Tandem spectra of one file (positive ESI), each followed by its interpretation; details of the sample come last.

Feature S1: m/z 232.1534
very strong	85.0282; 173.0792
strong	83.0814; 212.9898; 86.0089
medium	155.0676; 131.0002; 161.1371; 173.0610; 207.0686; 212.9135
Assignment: Ranked ion formulas (unconfirmed): C11H22NO4+ (32% of fragment height). Precursor loses C3H9N to 173.0792. Eluted at 1.7 min.

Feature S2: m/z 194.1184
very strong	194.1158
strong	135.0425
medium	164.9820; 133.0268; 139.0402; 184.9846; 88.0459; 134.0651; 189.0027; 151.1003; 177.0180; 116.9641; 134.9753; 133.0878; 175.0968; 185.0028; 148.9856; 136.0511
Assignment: Tentative composition C11H16NO2+. A better scan would help confirm this. Eluted at 1.8 min.

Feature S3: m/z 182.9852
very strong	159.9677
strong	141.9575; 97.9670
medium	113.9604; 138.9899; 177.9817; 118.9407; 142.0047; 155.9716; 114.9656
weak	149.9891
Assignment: Likely inorganic or metal-containing ion. Eluted at 1.8 min.

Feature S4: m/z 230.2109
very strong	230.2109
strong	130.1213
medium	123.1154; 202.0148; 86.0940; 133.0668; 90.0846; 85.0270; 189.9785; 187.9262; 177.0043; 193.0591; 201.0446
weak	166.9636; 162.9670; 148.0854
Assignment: C13H28NO2+; most likely C13H27NO2 as [M+H]+. No structure assigned. Eluted at 1.8 min.

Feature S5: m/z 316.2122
very strong	316.2122 [precursor]; 216.1220 [C10H18NO4+ (loss of C6H12O)]
medium	176.0916 [C7H14NO4+ (loss of C9H16O)]; 159.0652 [C7H11O4+ (loss of C9H19NO)]
weak	298.9471; 158.9357; 99.0434 [C5H7O2+]; 131.0015; 147.0236; 185.1160 [C10H17O3+ (loss of C6H13NO2)]; 161.1363; 255.2403; 169.1212 [C10H17O2+ (loss of C6H13NO3)]; 234.9191; 102.0900 [C5H12NO+]; 176.0719; 229.1145; 126.0525; 238.9202; 237.0234; 314.0112; 79.0221; 276.9247; 298.2008; 313.9288; 202.1059; 217.1181; 250.0849
Assignment: C16H30NO5+; most likely C16H29NO5 as [M+H]+. No structure assigned. Eluted at 1.9 min.
Ranked candidates for C16H29NO5 [M+H]+: 0.21 COC(=O)CCC(=O)OCCN1C(C)(C)CC(O)CC1(C)C; 0.19 C=C(CC(=O)OC)OOCCN1C(C)(C)CC(O)CC1(C)C; 0.60 not listed

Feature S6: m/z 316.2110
very strong	316.2108 [precursor]
strong	216.1227 [C10H18NO4+ (loss of C6H12O)]
medium	159.0638 [C7H11O4+ (loss of C9H19NO)]
weak	176.0895; 217.1234; 115.0367; 144.0690; 260.1471 [C12H22NO5+ (loss of C4H8)]; 84.0831; 123.1118; 177.0906; 273.8700; 311.1658; 149.0604; 170.9933; 189.9176; 99.0287; 99.0422; 178.0955; 260.9509; 275.0037; 180.9692; 290.1522; 297.0441; 203.1045; 259.0558; 305.0891; 191.0216; 219.0436; 247.0364; 280.9923; 218.1359; 224.8791; 247.1357
Assignment: C16H30NO5+; most likely C16H29NO5 as [M+H]+. No structure assigned. A better scan would help confirm this. Eluted at 1.9 min.
Ranked candidates for C16H29NO5 [M+H]+: 0.13 COC(=O)CCC(=O)OCCN1C(C)(C)CC(O)CC1(C)C; 0.08 C=C(CC(=O)OC)OOCCN1C(C)(C)CC(O)CC1(C)C; 0.79 not listed

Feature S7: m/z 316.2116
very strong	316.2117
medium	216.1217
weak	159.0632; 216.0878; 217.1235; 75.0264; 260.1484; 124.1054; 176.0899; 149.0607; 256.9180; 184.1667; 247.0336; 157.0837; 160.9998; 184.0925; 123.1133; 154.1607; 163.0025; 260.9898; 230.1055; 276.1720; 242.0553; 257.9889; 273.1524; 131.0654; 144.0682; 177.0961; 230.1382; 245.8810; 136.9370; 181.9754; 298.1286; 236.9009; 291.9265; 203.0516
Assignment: Tentative composition C16H30NO5+. A better scan would help confirm this. Eluted at 1.9 min.

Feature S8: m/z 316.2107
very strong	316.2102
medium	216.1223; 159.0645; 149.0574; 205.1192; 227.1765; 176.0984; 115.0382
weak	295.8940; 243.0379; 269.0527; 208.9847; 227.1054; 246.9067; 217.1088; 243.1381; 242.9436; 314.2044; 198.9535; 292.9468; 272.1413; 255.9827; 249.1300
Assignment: Composition C16H30NO5+; not identified further. A better scan would help confirm this. Eluted at 1.9 min.

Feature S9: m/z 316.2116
very strong	316.2112 [precursor]
strong	102.0910 [C5H12NO+]
medium	123.1160 [C9H15+ (loss of C7H15NO5)]
weak	184.1727; 103.0932; 128.1053 [C7H14NO+ (loss of C9H16O4)]; 176.0919 [C7H14NO4+ (loss of C9H16O)]; 149.0598 [C9H9O2+ (loss of C7H21NO3)]; 124.1176; 84.0805 [C5H10N+]; 297.8217; 174.9591; 176.9740; 158.0926; 310.9248; 98.9719; 273.9890; 199.0011; 257.0950; 299.0110; 299.8970; 298.9048; 238.9856; 263.9023; 255.0075; 302.0367; 314.2357; 190.9457; 262.8800
Assignment: Tentative composition C16H30NO5+. Eluted at 1.9 min.
Ranked candidates for C16H29NO5 [M+H]+: 0.38 COC(=O)CCC(=O)OCCN1C(C)(C)CC(O)CC1(C)C; 0.62 not listed

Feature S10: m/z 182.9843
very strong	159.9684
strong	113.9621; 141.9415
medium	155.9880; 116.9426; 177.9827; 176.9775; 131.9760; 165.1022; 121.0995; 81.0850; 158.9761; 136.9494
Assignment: Likely inorganic or metal-containing ion. A better scan would help confirm this. Eluted at 2.0 min.

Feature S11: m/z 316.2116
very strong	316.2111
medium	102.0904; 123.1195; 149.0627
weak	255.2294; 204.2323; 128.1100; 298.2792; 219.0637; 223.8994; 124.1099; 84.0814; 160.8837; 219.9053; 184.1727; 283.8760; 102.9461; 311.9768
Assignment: Tentative composition C16H30NO5+. A better scan would help confirm this. Eluted at 2.0 min.

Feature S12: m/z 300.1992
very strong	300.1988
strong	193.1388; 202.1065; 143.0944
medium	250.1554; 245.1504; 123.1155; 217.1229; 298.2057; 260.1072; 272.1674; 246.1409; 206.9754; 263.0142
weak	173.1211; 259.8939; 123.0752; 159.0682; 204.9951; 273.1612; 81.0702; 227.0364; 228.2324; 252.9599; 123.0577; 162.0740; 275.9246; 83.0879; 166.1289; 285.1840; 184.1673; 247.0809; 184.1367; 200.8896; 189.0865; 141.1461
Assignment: Tentative composition C12H30NO7+. This spectrum alone may not be enough to confirm it. Eluted at 2.0 min.

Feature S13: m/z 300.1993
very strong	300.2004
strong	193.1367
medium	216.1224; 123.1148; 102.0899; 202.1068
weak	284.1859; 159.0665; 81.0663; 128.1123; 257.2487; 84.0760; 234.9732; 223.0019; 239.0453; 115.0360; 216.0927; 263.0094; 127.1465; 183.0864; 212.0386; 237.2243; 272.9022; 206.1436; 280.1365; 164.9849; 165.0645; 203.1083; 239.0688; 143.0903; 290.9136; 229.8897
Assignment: Tentative composition C12H30NO7+. This spectrum alone may not be enough to confirm it. Eluted at 2.0 min.

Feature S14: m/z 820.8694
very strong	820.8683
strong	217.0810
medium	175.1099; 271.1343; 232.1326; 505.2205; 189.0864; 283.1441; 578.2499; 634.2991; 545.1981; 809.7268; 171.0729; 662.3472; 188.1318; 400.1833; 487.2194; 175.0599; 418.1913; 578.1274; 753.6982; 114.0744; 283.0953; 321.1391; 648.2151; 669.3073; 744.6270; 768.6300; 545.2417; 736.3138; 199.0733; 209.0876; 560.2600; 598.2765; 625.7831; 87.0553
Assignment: No annotation. Eluted at 2.0 min.

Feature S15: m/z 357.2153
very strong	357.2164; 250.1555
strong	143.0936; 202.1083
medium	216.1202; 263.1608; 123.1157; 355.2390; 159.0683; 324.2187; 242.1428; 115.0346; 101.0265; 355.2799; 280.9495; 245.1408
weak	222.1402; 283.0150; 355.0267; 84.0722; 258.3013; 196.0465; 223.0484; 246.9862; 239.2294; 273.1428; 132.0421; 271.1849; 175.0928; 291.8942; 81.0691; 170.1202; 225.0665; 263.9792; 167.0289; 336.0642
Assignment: Ranked ion formulas (unconfirmed): C21H29N2O3+ (55% of fragment height). Eluted at 2.2 min.

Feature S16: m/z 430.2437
very strong	430.2433 [precursor]
strong	216.1220 [C10H18NO4+]
medium	159.0650 [C7H11O4+ (*CCOC(=O)CCC(=O)OC)]; 123.1167 [C9H15+]
weak	217.1243; 242.1354; 151.0415; 329.9706; 174.0759; 285.9982; 299.2094; 382.3988; 176.0864; 196.0708; 272.0897; 355.9868; 102.0922; 219.0246; 270.9601; 252.7921; 302.8737; 321.2538; 365.2286; 392.8915; 171.1115; 189.9992; 329.0716; 407.0289; 386.9404; 116.0299; 342.9466; 352.2500; 374.1841; 408.9918
Assignment: Likely COC(=O)CCC(=O)OCCN1C(C)(C)CC(OC(=O)CCC(=O)OC)CC1(C)C (C21H35NO8, [M+H]+). Eluted at 2.3 min.
Ranked candidates for C21H35NO8 [M+H]+: 0.73 COC(=O)CCC(=O)OCCN1C(C)(C)CC(OC(=O)CCC(=O)OC)CC1(C)C; 0.27 not listed

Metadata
Instrument: maXis
Run details: run type: pooled QC
Data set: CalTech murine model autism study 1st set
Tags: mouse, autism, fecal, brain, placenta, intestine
